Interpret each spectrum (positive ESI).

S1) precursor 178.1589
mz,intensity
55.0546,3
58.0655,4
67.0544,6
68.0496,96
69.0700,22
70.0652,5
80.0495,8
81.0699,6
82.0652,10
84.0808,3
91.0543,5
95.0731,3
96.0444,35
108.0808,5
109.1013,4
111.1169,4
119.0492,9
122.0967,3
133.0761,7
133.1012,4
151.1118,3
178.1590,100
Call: C12H20N+; most likely C12H19N as [M+H]+. No structure assigned. Retention 5.4 min.

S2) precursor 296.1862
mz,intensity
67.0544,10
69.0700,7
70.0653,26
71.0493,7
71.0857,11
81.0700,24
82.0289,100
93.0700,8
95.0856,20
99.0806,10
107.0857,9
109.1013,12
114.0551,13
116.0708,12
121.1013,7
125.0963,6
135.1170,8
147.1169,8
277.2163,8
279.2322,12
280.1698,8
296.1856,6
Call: Assigned ions: 95.0856 C7H11+, 82.0289 C4H4NO+, 81.0700 C6H9+, 70.0653 C4H8N+. Best ion formula, uncertain: C16H26NO4+. Retention 5.5 min.

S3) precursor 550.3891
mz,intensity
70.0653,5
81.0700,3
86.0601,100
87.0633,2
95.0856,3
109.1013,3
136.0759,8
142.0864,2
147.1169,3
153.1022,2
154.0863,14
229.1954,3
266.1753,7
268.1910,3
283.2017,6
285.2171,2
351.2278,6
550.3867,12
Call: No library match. No confident formula. By mass alone: 154.0863 C8H12NO2+, 136.0759 C8H10NO+, 86.0601 C4H8NO+. Retention 5.2 min.

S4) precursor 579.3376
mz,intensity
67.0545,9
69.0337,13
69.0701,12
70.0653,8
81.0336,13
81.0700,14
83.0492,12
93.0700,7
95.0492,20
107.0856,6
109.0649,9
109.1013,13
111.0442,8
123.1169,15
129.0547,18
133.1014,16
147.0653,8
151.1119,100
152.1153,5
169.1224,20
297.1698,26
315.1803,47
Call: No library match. Formula candidates: C28H51O12+, score 0.87. Top candidate: [M+H]+ of C28H50O12. If C28H51O12+: main product ions: 315.1803 C16H27O6+, 297.1698 C16H25O5+, 169.1224 C10H17O2+, 151.1119 C10H15O+, 129.0547 C6H9O3+, 95.0492 C6H7O+. Retention 5.3 min.

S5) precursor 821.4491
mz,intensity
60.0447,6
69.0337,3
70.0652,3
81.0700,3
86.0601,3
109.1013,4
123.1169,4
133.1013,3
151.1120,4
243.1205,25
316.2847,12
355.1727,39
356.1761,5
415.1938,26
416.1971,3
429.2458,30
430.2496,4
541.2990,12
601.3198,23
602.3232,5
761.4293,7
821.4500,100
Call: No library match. No confident formula. Mass differences fit C2H4O2 to 761.4293. By mass alone: 151.1120 C10H15O+, 133.1013 C10H13+, 123.1169 C9H15+, 109.1013 C8H13+, 86.0601 C4H8NO+, 81.0700 C6H9+, 69.0337 C4H5O+, 60.0447 C2H6NO+. Retention 5.7 min.

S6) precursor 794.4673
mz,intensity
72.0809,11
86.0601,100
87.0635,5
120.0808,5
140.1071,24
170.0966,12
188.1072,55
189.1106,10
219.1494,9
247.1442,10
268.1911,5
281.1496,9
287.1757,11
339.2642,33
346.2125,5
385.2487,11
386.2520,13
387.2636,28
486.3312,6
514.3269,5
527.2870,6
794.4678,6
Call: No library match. No confident formula. By mass alone: 170.0966 C12H12N+, 140.1071 C8H14NO+, 120.0808 C8H10N+, 86.0601 C4H8NO+, 72.0809 C4H10N+. Retention 5.4 min.

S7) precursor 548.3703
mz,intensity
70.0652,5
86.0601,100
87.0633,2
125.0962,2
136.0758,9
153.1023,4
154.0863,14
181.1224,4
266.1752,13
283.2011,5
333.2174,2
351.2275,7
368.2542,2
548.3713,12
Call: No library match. Formula candidates: C30H50N3O6+, score 0.10. By mass alone: 154.0863 C8H12NO2+, 136.0758 C8H10NO+, 86.0601 C4H8NO+. Retention 5.3 min.

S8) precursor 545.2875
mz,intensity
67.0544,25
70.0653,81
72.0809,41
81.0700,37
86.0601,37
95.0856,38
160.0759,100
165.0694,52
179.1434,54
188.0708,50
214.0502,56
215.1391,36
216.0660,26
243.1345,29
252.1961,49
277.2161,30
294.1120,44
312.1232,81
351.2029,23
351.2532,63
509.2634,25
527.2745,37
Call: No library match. Formula candidates: C29H41N2O8+, score 0.19. By mass alone: 95.0856 C7H11+, 86.0601 C4H8NO+, 81.0700 C6H9+, 72.0809 C4H10N+, 70.0653 C4H8N+, 67.0544 C5H7+. Retention 5.5 min.

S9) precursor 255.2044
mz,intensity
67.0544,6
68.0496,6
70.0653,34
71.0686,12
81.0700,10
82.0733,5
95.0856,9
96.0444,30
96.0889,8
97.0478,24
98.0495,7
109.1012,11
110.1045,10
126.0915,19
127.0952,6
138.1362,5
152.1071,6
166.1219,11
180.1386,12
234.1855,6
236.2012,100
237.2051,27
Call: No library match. No confident formula. Retention 5.4 min.

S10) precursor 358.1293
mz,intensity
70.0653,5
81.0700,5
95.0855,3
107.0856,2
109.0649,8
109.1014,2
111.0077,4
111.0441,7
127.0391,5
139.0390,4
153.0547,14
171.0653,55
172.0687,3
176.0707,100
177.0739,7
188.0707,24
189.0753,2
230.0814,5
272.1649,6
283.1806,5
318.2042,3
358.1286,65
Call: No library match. Formula candidates: C19H20NO6+, score 0.83; C14H25NNaO6S+, score 0.09. Top candidate: [M+H]+ of C19H19NO6. By mass alone: 171.0653 C8H11O4+, 153.0547 C8H9O3+, 127.0391 C6H7O3+, 111.0441 C6H7O2+, 109.0649 C7H9O+, 70.0653 C4H8N+. Retention 5.3 min.

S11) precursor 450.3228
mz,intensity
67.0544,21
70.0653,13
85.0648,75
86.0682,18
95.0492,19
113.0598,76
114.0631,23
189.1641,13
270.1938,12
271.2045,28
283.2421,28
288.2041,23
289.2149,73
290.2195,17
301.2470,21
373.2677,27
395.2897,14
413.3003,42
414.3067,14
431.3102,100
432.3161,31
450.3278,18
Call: Fragments: 283.2421 C21H31+, 113.0598 C6H9O2+, 85.0648 C5H9O+. Best ion formula, uncertain: C26H44NO5+. Retention 5.3 min.

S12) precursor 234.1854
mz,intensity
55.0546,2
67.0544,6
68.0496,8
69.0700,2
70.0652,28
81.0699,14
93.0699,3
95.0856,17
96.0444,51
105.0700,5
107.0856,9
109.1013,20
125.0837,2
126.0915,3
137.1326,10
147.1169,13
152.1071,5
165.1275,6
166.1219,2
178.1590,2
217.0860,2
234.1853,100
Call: C15H24NO+; most likely C15H23NO as [M+H]+. No structure assigned. Retention 5.2 min.

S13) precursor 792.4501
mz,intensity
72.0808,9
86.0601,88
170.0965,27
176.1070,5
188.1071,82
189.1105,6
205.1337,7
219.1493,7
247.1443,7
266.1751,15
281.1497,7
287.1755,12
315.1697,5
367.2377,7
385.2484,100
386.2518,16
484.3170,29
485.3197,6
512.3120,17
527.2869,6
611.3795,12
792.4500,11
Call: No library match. No confident formula. By mass alone: 170.0965 C12H12N+, 86.0601 C4H8NO+, 72.0808 C4H10N+. Retention 5.4 min.

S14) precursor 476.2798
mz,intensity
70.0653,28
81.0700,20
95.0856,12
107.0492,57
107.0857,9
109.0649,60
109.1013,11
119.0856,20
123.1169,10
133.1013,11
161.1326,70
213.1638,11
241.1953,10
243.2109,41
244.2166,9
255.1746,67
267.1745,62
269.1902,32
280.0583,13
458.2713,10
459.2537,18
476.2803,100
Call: Fragments: 267.1745 C19H23O+, 255.1746 C18H23O+, 161.1326 C12H17+, 109.0649 C7H9O+. C30H38NO4+; most likely C30H37NO4 as [M+H]+. No structure assigned. Retention 5.3 min.

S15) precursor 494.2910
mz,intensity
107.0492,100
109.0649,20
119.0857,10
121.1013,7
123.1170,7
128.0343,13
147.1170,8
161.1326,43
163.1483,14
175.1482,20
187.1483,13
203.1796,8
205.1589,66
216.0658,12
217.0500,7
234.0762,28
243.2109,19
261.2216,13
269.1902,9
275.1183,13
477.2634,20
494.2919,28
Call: C30H40NO5+; most likely C30H39NO5 as [M+H]+. No structure assigned. Retention 5.2 min.

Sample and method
Source given for the study: Alternaria
Mass spectrometer: Q Exactive
Preparation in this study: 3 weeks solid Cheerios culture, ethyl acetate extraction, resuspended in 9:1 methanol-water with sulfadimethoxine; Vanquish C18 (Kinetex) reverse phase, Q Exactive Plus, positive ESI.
Material: fungal culture extract
Extract: ethyl acetate
Method: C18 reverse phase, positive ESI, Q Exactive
Time: 3 weeks
Title: Chemical and Genetic Fungal Diversity
Repository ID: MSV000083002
